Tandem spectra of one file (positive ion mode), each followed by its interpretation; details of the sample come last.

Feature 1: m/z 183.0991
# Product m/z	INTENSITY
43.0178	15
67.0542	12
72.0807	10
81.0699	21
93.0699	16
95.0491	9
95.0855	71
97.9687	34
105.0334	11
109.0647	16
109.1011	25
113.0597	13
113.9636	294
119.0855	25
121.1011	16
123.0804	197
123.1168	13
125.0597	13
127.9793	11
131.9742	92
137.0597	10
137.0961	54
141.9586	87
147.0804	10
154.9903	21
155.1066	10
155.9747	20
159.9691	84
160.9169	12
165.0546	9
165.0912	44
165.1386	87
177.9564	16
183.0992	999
The ion is C6H11N6O+. Retention 2.4 min.

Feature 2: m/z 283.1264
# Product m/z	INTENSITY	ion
69.0698	22
81.0699	25
89.0597	27	C4H9O2+
95.0855	33	C7H11+
109.1011	29	C8H13+
152.0318	679	C5H7NNaO3+
153.0158	30	C5H6NaO4+
154.0838	457	C6H13NNaO2+
170.0424	225	C5H9NNaO4+
202.0777	182
238.1050	104	C10H17NNaO4+ loss of CH3NO
247.1052	60
265.1158	281	C11H18N2NaO4+ loss of H2O
266.0999	57	C11H17NNaO5+ loss of NH3
283.1264	999	precursor
[M+Na]+ of C11H20N2O5; a weak lead is gamma-Glutamylleucine, CC(C)CC(NC(=O)CCC(N)C(=O)O)C(=O)O or something close to it. Likely class: Carboxylic acids and derivatives. (p = 0.58). Retention 2.4 min.

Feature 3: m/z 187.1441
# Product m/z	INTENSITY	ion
46.0651	43	C2H8N+
55.9344	52
72.0443	999	C3H6NO+
81.0699	48	C6H9+
83.0490	42	C5H7O+
84.0807	197	C5H10N+
88.0215	81
100.0756	64	C5H10NO+ loss of C4H9NO
101.1072	44	C5H13N2+ loss of C4H6O2
109.0646	63	C7H9O+ loss of C2H10N2O
113.0596	72	C6H9O2+ loss of C3H10N2
114.9714	71
118.0650	93
118.9424	36
119.9750	72
123.0803	34
127.0752	37
141.0908	32
144.0806	140
146.0599	654
155.1178	150	C8H15N2O+ loss of CH4O
159.1167	36
163.9401	116
170.0599	44
181.9507	70
187.1439	873	precursor
Likely formula C9H18N2O2 ([M+H]+, ion C9H19N2O2+). This scan alone may not settle the call. (p = 0.77). Retention 2.5 min.

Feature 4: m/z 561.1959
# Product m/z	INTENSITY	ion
72.0808	237	C4H10N+
84.0444	340	C4H6NO+
86.0600	43	C4H8NO+
86.0964	518	C5H12N+
103.0389	80	C4H7O3+
130.0497	44	C5H8NO3+
132.1019	999	C6H14NO2+
142.0499	45	C6H8NO3+
170.1174	57	C9H16NO2+
186.0761	161	C8H12NO4+
198.1125	531	C10H16NO3+
202.0777	493
203.0809	40
203.0861	54	C16H11+
204.0866	604	C8H14NO5+
272.1494	39
300.1440	32
317.1705	80	C14H25N2O6+
318.1547	231	C14H24NO7+
335.1813	889	C14H27N2O7+
544.1695	60	C20H34NO14S+ loss of NH3
561.1960	581	precursor
Tentative composition C20H37N2O14S+. (p = 0.53). Retention 2.5 min.

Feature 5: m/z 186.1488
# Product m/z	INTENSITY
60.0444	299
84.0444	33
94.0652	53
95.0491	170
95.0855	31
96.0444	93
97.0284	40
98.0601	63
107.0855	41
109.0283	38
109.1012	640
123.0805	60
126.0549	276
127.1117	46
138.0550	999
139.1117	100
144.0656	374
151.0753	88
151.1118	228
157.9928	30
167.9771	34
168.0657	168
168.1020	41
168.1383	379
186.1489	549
Likely formula C10H19NO2 ([M+H]+, ion C10H20NO2+). Retention 2.5 min.

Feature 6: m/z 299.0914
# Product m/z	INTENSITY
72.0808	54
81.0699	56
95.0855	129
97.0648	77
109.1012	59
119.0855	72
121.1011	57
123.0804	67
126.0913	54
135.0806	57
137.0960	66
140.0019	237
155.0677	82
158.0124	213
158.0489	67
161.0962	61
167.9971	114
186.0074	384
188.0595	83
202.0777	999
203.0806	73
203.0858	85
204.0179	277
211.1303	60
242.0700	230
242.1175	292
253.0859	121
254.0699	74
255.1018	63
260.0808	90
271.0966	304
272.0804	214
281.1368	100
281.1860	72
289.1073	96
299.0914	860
Likely calcium adduct ion: CaC11H19N2O5+. (p = 0.56). Retention 2.6 min.

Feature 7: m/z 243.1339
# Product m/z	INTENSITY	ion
69.0698	80	C5H9+
70.0651	70	C4H8N+
81.0699	95	C6H9+
83.0492	71	C5H7O+
86.0964	447	C5H12N+
87.0916	77	C4H11N2+
95.0855	196	C7H11+
97.0647	116	C6H9O+
101.0597	64	C5H9O2+
109.0647	112	C7H9O+
109.1011	93	C8H13+
111.0439	65	C6H7O2+
111.0803	71	C7H11O+
115.0754	79	C6H11O2+
123.0803	157
124.0756	102	C7H10NO+
137.0961	124
139.0753	71	C8H11O2+
147.1166	96
151.0755	78	C9H11O2+ loss of C2H8N2O2
165.0909	77	C10H13O2+ loss of CH6N2O2
169.0859	123	C9H13O3+ loss of C2H6N2O
179.1066	75
183.1015	77	C10H15O3+ loss of CH4N2O
183.1128	88	C9H15N2O2+ loss of C2H4O2
184.0968	181	C9H14NO3+ loss of C2H5NO
197.1647	86
198.1124	96	C10H16NO3+ loss of CH3NO
202.0777	999
203.0856	99
208.1331	97
219.9482	128
219.9557	65
225.1021	118
225.1595	119
243.1334	376	precursor
The ion is C11H19N2O4+. This scan alone may not settle the call. (p = 0.96). Retention 2.6 min.

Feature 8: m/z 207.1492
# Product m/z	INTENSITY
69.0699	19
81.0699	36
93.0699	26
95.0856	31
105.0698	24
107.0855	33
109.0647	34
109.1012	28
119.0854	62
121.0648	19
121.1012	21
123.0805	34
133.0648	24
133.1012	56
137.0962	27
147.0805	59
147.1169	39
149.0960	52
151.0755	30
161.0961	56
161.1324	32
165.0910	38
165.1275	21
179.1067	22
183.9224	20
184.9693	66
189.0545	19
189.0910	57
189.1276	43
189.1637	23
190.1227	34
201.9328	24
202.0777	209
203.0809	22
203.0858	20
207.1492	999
Losses from the precursor: NH3 to 190.1227. Fragments with one fitting formula: 165.1275 C11H17O+, 161.1324 C12H17+, 149.0960 C10H13O+, 147.1169 C11H15+, 133.1012 C10H13+, 121.0648 C8H9O+, 119.0854 C9H11+, 109.1012 C8H13+, 109.0647 C7H9O+, 107.0855 C8H11+, 105.0698 C8H9+, 95.0856 C7H11+, 93.0699 C7H9+, 81.0699 C6H9+, 69.0699 C5H9+. No confident formula. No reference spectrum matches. Retention 2.6 min.

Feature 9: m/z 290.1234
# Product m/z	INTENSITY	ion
72.0808	32
84.0444	62	C4H6NO+
86.0965	36
95.0492	31
98.0600	103	C5H8NO+
99.0440	42	C5H7O2+
109.0648	33
123.0804	32
126.0549	198	C6H8NO2+
130.0498	53	C5H8NO3+
138.0549	999	C7H8NO2+
144.0655	245	C6H10NO3+
151.0753	46	C9H11O2+
168.0656	152	C8H10NO3+
169.0859	119	C9H13O3+
172.1332	43	C9H18NO2+
186.0758	124	C8H12NO4+
202.0777	691
203.0810	72
203.0861	44
230.1288	134
245.1284	41
248.9008	31
272.0921	41
272.1279	33
272.1644	30
290.1224	48	precursor
Likely formula C12H19NO7 ([M+H]+, ion C12H20NO7+). (p = 0.73). Retention 2.6 min.
Chance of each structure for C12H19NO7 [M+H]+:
CC(=O)N(C(=O)C1CC1)C1C(O)OC(CO)C(O)C1O (in silico) 0.09
C=C(C)C(=O)OC1OC(CO)C(O)C(O)C1NC(C)=O 0.07
C=C(C)C(=O)OCC1OC(O)C(NC(C)=O)C(O)C1O 0.04
none of these 0.80

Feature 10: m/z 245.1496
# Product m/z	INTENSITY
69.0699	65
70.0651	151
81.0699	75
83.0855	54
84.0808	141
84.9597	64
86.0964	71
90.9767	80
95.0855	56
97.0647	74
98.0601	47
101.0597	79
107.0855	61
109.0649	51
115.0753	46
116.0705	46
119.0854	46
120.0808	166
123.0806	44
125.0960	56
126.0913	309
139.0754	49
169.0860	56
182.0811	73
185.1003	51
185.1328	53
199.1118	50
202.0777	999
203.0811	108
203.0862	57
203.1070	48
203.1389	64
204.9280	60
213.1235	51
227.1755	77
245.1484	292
The ion is C11H21N2O4+. This scan alone may not settle the call. Retention 2.6 min.

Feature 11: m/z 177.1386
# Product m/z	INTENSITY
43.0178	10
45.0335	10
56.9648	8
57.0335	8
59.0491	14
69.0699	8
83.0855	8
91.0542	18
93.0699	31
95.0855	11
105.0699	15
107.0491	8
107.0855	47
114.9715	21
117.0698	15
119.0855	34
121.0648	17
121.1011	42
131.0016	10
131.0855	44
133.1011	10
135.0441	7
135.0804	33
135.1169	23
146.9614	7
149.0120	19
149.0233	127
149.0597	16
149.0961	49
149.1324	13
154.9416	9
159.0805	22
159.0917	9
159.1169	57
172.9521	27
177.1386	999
Fragments with one fitting formula: 149.1324 C11H17+, 135.1169 C10H15+, 133.1011 C10H13+, 131.0855 C10H11+, 119.0855 C9H11+, 117.0698 C9H9+, 107.0855 C8H11+, 105.0699 C8H9+, 95.0855 C7H11+, 93.0699 C7H9+, 91.0542 C7H7+, 83.0855 C6H11+, 69.0699 C5H9+. No confident formula. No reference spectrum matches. Retention 2.6 min.

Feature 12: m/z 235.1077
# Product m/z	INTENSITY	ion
95.0855	40
99.9870	33
109.1011	33
119.0855	43	C9H11+
123.0805	41
130.0651	103	C9H8N+
132.0444	54	C8H6NO+
133.1013	46	C10H13+
147.1169	43	C11H15+ loss of CN2O3
157.0760	84	C10H9N2+ loss of C2H6O3
158.0600	269	C10H8NO+ loss of C2H7NO2
175.0866	999	C10H11N2O+ loss of C2H4O2
175.1117	75
186.0551	33
189.0910	30
189.1388	42
193.1225	34
193.9301	31
202.0777	345
203.0813	49
203.0858	45
217.0970	99	C12H13N2O2+ loss of H2O
217.1334	48
217.1954	42
218.0811	72	C12H12NO3+ loss of NH3
224.8990	51
229.9278	68
235.1076	405	precursor
Likely formula C12H14N2O3 ([M+H]+, ion C12H15N2O3+). (p = 0.83). Retention 2.6 min.

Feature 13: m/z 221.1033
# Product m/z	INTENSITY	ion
57.0335	136	C3H5O+
85.0648	325	C5H9O+
90.9766	73
137.0457	703	C5H5N4O+ loss of C5H8O
161.0960	26
221.1032	999	precursor
Likely formula C10H12N4O2 ([M+H]+, ion C10H13N4O2+). Likely class: Imidazopyrimidines. (p = 0.79). Retention 2.6 min.
Chance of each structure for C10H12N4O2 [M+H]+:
CCC(=O)CCn1cnc2c(=O)[nH]cnc21 (in silico) 0.14
none of these 0.86

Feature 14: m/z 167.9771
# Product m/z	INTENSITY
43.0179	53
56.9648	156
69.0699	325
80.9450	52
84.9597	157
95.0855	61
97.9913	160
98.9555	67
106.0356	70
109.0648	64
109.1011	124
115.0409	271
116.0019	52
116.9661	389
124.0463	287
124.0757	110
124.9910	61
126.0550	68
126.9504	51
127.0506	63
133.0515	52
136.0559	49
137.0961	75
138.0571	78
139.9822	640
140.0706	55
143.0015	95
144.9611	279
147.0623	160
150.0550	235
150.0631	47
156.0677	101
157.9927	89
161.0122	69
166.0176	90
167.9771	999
Losses from the precursor: CO to 139.9822. No confident formula. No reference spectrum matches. Retention 2.6 min.

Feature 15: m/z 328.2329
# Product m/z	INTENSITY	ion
89.0596	999	C4H9O2+
98.9841	144
133.0858	726	C6H13O3+
136.0756	96
138.0550	47
166.0498	84
177.1121	262	C8H17O4+
195.1227	56	C8H19O5+
202.0777	96
239.1488	49	C10H23O6+ loss of C4H11NO
283.1750	925	C12H27O7+ loss of C2H7N
328.2337	59	precursor
Tentatively CCOCCOCCOCCOCCOCCOCCO (C14H30O7, [M+NH4]+). Likely class: Organooxygen compounds. (p = 0.61). Retention 2.6 min.
Chance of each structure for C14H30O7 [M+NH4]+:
CCOCCOCCOCCOCCOCCOCCO 0.61
none of these 0.39

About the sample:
Source given for the study: environmental samples
Sample metadata: extract: PPL solid-phase extraction; material: algae extract; method: laboratory 19
Project: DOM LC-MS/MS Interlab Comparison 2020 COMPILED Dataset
